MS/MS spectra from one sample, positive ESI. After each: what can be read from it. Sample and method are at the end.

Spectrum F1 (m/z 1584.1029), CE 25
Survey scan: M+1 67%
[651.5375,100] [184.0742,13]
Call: The ion is C90H157N2O16P2+. This ion alone may not settle the call. Some main peaks are unassigned, so the spectrum may be mixed. Retention 614 s.

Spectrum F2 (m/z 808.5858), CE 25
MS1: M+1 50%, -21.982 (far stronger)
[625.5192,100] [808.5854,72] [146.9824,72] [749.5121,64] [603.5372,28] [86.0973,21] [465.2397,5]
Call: Ion formula probably C44H84NNaO8P+. Retention 625 s.

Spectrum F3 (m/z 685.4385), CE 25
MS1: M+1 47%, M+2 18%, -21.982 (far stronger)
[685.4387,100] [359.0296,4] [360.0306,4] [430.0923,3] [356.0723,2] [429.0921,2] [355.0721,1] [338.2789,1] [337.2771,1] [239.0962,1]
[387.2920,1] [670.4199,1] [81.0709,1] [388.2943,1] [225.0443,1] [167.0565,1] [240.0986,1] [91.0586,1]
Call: The ion is C42H63NaO4P+. This ion alone may not settle the call. Retention 626 s.

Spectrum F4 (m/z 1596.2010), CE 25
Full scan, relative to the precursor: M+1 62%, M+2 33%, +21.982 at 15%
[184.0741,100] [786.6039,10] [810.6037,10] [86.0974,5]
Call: Ion formula probably C90H169N2O16P2+. Retention 616 s.

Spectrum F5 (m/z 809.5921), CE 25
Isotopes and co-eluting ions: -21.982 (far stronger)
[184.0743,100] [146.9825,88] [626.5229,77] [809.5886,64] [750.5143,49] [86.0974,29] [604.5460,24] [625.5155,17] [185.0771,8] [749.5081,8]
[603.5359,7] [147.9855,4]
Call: Ion formula probably C44H84NNaO8P+. Class: Glycerophospholipids. The selected precursor is its M+1 isotope peak. Retention 616 s.

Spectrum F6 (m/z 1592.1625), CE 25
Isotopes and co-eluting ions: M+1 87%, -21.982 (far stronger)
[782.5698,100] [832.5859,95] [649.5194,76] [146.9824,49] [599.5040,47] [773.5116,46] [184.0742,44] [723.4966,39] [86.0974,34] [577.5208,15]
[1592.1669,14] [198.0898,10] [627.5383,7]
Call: Ion formula probably C90H165N2O16P2+. This ion alone may not settle the call. Some main peaks are unassigned, so the spectrum may be mixed. Retention 614 s.

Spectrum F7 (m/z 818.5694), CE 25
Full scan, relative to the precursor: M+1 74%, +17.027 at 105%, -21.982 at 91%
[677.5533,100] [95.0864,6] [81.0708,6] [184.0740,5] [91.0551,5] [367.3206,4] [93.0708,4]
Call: The ion is C47H81NO8P+. Retention 614 s.

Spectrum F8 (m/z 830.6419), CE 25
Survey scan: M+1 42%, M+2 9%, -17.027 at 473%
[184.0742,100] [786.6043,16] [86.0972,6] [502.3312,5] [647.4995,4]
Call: Ion formula probably C50H89NO6P+. This ion alone may not settle the call. Retention 624 s.

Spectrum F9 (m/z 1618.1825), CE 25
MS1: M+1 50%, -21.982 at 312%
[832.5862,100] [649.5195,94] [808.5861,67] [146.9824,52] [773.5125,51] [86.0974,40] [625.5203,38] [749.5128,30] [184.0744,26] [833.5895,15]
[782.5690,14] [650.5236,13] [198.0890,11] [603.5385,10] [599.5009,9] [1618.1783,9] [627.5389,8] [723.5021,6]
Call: Ion formula probably C90H168N2NaO16P2+. This ion alone may not settle the call. Some main peaks are unassigned, so the spectrum may be mixed. Retention 618 s.

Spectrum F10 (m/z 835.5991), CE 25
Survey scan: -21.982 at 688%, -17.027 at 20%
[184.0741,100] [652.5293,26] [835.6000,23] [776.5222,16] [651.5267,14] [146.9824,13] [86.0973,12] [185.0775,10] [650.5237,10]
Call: A weak lead: PE 40:5, C45H80NO8P, [M+CH3CN+H]+. This ion alone may not settle the call. Retention 618 s.

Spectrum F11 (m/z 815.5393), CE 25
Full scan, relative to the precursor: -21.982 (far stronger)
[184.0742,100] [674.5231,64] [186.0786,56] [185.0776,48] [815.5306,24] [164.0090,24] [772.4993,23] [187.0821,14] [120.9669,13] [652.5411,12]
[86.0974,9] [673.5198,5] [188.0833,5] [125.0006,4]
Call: Ion formula probably C45H78NNaO8P+. The selected precursor is its M+1 isotope peak. Retention 614 s.

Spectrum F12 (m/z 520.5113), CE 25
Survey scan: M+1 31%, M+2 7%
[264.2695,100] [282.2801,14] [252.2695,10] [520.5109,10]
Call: The ion is C34H66NO2+. This ion alone may not settle the call. Retention 623 s.

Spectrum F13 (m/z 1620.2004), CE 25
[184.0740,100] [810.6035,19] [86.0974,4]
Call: Likely the lipid PC 38:4 (C46H84NO8P, [2M+H]+). This ion alone may not settle the call. Retention 615 s.

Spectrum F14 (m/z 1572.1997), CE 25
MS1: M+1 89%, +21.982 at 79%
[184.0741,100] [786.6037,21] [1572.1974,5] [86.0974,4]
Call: Lipid PC 36:2 (C44H84NO8P, [2M+H]+); chains and positions are not fixed. This ion alone may not settle the call. Retention 624 s.

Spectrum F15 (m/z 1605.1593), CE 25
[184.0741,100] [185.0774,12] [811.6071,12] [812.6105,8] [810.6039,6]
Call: Likely the lipid PE 40:5 (C45H80NO8P, [2M+NH4]+). This ion alone may not settle the call. Retention 615 s.

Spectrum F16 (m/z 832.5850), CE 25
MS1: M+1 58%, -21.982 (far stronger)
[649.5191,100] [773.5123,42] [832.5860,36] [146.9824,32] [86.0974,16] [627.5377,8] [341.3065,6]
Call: The ion is C46H84NNaO8P+. Retention 617 s.

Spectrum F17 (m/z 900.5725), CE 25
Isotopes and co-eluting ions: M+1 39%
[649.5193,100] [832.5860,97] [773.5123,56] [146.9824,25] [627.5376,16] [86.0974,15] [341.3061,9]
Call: Ion formula probably C49H84NNaO10P+. This ion alone may not settle the call. Retention 618 s.

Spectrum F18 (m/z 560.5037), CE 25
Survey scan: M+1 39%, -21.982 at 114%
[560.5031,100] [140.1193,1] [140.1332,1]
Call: The ion is C34H67NNaO3+. This ion alone may not settle the call. Retention 623 s.

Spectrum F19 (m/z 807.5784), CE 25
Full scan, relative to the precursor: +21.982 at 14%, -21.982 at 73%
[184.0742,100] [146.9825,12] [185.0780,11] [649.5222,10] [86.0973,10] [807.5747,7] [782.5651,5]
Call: Likely the lipid PC 38:6 (C46H80NO8P, [M+H]+). The selected precursor is its M+1 isotope peak. Retention 621 s.

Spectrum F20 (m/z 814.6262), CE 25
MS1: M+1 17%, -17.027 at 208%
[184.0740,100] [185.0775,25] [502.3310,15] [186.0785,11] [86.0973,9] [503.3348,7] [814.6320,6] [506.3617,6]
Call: Likely the lipid PC 38:3 (C46H86NO8P, [M+H]+). The selected precursor is its M+2 isotope peak. Retention 625 s.

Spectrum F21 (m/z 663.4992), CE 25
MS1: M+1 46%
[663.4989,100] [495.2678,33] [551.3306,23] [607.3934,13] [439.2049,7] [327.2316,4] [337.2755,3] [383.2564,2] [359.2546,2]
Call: The ion is C41H68NaO5+. This ion alone may not settle the call. Retention 622 s.

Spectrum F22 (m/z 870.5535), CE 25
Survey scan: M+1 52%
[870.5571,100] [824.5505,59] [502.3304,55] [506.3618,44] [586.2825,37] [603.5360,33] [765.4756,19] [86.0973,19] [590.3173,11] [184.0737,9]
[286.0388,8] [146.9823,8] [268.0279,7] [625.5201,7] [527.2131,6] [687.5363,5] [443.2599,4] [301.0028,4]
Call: Mass differences fit CH2O2 to 824.5505. By mass alone: 86.0973 C5H12N+. Retention 625 s.

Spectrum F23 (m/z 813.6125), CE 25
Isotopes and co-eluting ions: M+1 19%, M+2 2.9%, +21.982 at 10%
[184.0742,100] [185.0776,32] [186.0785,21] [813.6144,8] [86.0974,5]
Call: Ion formula probably C43H87N2NaO8P+. This ion alone may not settle the call. Retention 617 s.

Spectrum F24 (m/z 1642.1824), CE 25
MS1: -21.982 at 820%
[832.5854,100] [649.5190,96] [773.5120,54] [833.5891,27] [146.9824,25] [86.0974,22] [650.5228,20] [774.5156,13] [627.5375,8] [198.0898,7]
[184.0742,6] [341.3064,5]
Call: The ion is C92H168N2NaO16P2+. This ion alone may not settle the call. Some main peaks are unassigned, so the spectrum may be mixed. Retention 616 s.

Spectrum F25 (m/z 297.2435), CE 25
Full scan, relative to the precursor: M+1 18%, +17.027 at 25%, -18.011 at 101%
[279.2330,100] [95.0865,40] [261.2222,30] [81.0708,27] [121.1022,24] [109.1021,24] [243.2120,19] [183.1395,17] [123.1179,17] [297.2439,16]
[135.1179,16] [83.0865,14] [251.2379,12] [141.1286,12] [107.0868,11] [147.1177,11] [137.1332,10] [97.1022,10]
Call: The ion is C18H33O3+. Retention 620 s.

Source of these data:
Organism: Mus musculus
MS platform: Thermo Q Exactive Plus Orbitrap
Material: liver
Treatment: high-fat diet
Time: 16 weeks
Method: positive mode, reversed phase C18
Genotype: wild type
Run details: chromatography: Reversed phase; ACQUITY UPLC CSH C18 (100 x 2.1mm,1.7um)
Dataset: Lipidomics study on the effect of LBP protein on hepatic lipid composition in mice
